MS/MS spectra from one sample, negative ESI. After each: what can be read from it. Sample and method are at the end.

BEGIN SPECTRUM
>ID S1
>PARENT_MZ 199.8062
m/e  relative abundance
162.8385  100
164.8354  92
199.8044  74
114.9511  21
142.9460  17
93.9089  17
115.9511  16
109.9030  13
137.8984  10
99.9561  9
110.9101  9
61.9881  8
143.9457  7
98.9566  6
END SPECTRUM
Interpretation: Likely inorganic or metal-containing ion. This scan alone may not settle the call. Confidence 0.73. It comes off at 13.8 min. Energy setting: 35.

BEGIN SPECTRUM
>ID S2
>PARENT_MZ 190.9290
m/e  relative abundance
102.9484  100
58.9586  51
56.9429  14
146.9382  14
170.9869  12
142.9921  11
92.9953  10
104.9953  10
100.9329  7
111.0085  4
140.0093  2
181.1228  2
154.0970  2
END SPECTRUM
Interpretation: Likely inorganic or metal-containing ion. Confidence 0.80. The spectrum may be mixed. It comes off at 8.5 min. Energy setting: 35.

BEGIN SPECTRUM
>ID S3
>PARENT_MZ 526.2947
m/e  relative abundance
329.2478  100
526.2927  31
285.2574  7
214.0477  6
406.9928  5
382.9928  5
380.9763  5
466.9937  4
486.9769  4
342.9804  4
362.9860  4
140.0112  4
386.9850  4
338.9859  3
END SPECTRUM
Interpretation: Likely the lipid LPE 22:5 (C27H46NO7P, [M-H]-). Confidence 0.74. The spectrum may be mixed. It comes off at 8.7 min. Energy setting: 35.

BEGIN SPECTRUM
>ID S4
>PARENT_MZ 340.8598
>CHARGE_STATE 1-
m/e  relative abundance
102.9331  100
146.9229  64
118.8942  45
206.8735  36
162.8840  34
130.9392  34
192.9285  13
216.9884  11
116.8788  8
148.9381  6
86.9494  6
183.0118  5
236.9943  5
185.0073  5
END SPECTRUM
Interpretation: Likely inorganic or metal-containing ion. Confidence 0.80. It comes off at 12.1 min. Energy setting: 35.

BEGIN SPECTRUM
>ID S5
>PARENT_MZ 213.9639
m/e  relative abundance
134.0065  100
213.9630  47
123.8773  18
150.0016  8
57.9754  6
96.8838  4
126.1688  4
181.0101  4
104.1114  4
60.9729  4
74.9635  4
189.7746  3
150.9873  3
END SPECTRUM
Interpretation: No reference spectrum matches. Tentative formulas, best first: C7H4NO3S2- (44% of fragment height). Top candidate: [M-H]- of C7H5NO3S2. Mass differences fit SO3 to 134.0065. It comes off at 5.4 min. Energy setting: 35.

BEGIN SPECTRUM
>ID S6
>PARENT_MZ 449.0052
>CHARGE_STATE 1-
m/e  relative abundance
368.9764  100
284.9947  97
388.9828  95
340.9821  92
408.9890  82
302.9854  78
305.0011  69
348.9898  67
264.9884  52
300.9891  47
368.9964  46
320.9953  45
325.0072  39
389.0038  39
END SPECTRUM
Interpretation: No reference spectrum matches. No formula scored well. Mass differences fit C2H4O2 to 388.9828. The spectrum may be mixed. It comes off at 8.4 min. Energy setting: 35.

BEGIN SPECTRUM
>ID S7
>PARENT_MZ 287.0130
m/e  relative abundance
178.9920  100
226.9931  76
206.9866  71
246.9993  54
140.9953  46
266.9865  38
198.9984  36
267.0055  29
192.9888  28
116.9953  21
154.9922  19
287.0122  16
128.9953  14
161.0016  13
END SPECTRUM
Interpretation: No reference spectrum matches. No formula scored well. Mass differences fit HF to 267.0055. It comes off at 7.5 min. Energy setting: 35.

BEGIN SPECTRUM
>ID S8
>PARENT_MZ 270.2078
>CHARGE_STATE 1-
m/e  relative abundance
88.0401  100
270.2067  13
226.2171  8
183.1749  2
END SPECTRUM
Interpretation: Assigned ions: 226.2171 C14H28NO-, 88.0401 C3H6NO2-. Likely N-Dodecanoyl-N-methylglycine, CCCCCCCCCCCC(=O)N(C)CC(=O)O or a close isomer (C15H29NO3, [M-H]-). Likely class: Carboxylic acids and derivatives. Confidence 0.80. It comes off at 8.8 min. Energy setting: 35.
Chance of each structure for C15H29NO3 [M-H]-: N-Dodecanoyl-N-methylglycine, CCCCCCCCCCCC(=O)N(C)CC(=O)O, p=0.80; 2-(dodecanoylamino)propanoic acid, CCCCCCCCCCCC(=O)NC(C)C(=O)O, p=0.06; other, p=0.14

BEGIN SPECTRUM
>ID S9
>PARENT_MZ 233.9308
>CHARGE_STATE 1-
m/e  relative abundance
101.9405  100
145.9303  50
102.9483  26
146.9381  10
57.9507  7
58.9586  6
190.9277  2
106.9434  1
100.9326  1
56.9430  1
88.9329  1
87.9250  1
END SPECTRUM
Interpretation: Likely inorganic or metal-containing ion. Confidence 0.80. It comes off at 14.1 min. Energy setting: 35.

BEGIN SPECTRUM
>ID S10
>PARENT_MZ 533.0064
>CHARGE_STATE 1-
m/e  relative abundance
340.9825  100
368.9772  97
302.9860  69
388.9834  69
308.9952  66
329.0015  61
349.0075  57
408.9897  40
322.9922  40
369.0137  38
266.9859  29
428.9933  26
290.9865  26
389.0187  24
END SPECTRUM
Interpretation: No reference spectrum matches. No formula scored well. It comes off at 10.3 min. Energy setting: 35.

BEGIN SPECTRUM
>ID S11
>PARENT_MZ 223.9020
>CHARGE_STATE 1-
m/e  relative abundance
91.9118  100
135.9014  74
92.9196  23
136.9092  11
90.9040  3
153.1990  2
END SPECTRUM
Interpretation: Likely inorganic or metal-containing ion. Confidence 0.80. It comes off at 14.7 min. Energy setting: 35.

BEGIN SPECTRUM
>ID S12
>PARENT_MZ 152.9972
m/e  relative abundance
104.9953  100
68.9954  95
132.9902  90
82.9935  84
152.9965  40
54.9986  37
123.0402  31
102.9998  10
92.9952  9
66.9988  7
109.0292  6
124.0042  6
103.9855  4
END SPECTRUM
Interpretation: Ion C5HF4O-, likely [M-H]- of C5H2F4O; structure open. Confidence 0.83. It comes off at 6.9 min. Energy setting: 35.
Chance of each structure for C5H2F4O [M-H]-: 2-fluoro-5-(trifluoromethyl)furan, Fc1ccc(C(F)(F)F)o1, p=0.11; O=C(CC#CF)C(F)(F)F (in silico), p=0.03; other, p=0.86

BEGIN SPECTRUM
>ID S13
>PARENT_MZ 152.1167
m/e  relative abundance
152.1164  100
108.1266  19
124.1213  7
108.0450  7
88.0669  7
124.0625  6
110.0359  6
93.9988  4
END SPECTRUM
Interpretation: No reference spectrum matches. No formula scored well. Mass differences fit CO to 124.1213, CO2 to 108.1266. It comes off at 4.6 min. Energy setting: 35.

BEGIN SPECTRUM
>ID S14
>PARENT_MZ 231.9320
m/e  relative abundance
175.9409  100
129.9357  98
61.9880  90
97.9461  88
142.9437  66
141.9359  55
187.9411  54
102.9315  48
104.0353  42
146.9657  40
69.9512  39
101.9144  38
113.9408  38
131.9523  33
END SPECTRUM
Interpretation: Likely inorganic or metal-containing ion. Confidence 0.65. It comes off at 11.2 min. Energy setting: 35.

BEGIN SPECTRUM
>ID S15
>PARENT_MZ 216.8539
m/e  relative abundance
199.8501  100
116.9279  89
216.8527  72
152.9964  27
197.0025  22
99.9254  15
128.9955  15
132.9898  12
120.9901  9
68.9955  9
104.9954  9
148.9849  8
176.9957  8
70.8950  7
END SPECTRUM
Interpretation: Likely inorganic or metal-containing ion. This scan alone may not settle the call. Confidence 0.78. It comes off at 10.8 min. Energy setting: 35.

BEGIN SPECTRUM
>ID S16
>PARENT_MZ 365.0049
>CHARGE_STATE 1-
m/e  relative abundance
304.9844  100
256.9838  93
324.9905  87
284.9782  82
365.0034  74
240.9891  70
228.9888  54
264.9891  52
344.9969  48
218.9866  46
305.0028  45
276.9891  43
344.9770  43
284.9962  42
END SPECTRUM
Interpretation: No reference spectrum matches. No formula scored well. Mass differences fit HF to 344.9969. It comes off at 7.9 min. Energy setting: 35.

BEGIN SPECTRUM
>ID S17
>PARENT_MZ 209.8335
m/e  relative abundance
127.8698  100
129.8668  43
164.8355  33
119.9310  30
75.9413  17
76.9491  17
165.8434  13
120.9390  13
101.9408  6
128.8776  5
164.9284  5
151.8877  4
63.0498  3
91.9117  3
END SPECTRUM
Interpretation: Likely inorganic or metal-containing ion. Confidence 0.80. It comes off at 13.1 min. Energy setting: 35.

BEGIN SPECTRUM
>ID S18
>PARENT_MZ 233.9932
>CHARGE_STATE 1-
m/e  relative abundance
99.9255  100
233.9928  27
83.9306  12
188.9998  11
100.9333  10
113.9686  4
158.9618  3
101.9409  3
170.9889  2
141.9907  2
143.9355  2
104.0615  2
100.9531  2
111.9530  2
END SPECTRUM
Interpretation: Likely inorganic or metal-containing ion. Confidence 0.80. It comes off at 4.5 min. Energy setting: 35.

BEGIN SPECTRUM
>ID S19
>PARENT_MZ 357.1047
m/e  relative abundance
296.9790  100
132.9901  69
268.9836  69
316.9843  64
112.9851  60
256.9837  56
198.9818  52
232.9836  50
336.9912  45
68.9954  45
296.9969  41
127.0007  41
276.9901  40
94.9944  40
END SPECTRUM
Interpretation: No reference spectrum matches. No formula scored well. The spectrum may be mixed. It comes off at 7.6 min. Energy setting: 35.

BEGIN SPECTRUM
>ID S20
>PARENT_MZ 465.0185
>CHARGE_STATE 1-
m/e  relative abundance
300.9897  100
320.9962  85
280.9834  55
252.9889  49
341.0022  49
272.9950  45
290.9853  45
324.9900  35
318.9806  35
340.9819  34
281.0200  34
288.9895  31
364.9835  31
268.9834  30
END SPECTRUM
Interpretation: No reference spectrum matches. Tentative formulas, best first: C19H13BrF3N4O2- (100% of fragment height). The spectrum may be mixed. It comes off at 8.2 min. Energy setting: 35.

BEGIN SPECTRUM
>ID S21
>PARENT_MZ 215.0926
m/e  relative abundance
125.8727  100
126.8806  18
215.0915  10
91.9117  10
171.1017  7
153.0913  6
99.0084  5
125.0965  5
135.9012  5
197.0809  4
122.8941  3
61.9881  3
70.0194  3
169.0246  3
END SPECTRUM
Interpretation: Ion formula probably C10H15O5-. The call may need more than this one scan. Some main peaks are unassigned, so the spectrum may be mixed. It comes off at 5.3 min. Energy setting: 35.

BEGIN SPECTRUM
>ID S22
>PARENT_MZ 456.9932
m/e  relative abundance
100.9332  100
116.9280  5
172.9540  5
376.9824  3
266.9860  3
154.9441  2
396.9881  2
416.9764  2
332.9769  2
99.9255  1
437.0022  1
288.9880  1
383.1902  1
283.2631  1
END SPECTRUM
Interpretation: Likely inorganic or metal-containing ion. Confidence 0.65. The spectrum may be mixed. It comes off at 10.9 min. Energy setting: 35.

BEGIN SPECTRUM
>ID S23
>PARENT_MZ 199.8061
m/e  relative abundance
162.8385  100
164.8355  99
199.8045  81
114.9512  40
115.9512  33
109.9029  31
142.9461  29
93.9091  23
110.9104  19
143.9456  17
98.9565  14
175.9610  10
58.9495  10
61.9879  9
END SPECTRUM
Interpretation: Likely inorganic or metal-containing ion. Confidence 0.80. It comes off at 14.8 min. Energy setting: 35.

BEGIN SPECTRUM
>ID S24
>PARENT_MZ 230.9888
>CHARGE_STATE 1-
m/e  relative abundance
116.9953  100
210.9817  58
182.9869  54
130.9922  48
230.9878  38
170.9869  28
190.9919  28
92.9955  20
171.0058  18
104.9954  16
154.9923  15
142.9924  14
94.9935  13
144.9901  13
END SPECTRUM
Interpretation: Ion formula probably C7HF6O2-. Confidence 0.53. It comes off at 6.8 min. Energy setting: 35.

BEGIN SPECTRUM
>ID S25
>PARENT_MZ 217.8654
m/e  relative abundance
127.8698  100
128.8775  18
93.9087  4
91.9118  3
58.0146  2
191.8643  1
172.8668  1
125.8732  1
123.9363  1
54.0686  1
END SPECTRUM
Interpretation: Likely inorganic or metal-containing ion. Confidence 0.80. It comes off at 14.7 min. Energy setting: 35.

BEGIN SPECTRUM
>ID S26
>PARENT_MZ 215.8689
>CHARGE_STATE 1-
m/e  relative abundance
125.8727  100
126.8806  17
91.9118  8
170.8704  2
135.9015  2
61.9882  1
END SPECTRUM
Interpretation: Likely inorganic or metal-containing ion. Confidence 0.80. It comes off at 12.4 min. Energy setting: 35.

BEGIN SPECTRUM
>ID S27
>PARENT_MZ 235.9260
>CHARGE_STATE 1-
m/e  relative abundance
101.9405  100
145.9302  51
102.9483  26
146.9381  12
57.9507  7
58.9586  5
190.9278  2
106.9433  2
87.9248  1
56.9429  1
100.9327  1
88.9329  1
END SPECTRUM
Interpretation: Likely inorganic or metal-containing ion. Confidence 0.80. It comes off at 14.0 min. Energy setting: 35.

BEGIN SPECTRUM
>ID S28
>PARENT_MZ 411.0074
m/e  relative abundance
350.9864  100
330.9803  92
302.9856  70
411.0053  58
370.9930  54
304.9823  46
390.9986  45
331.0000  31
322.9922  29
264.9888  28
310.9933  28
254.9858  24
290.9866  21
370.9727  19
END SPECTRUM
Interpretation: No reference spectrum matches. Tentative formulas, best first: C16H11BrF3N4O- (82% of fragment height). Mass differences fit HF to 390.9986. The spectrum may be mixed. It comes off at 8.4 min. Energy setting: 35.

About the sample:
Sample origin: Homo sapiens
Mass spectrometer: Thermo Orbitrap Fusion Lumos Tribrid
Clinical group: leukemia
Method: reversed-phase negative mode
Material: pre-infusion CD19 CAR-T cells
This injection: outcome: Short term responders; sample source: CAR-T cells
Study: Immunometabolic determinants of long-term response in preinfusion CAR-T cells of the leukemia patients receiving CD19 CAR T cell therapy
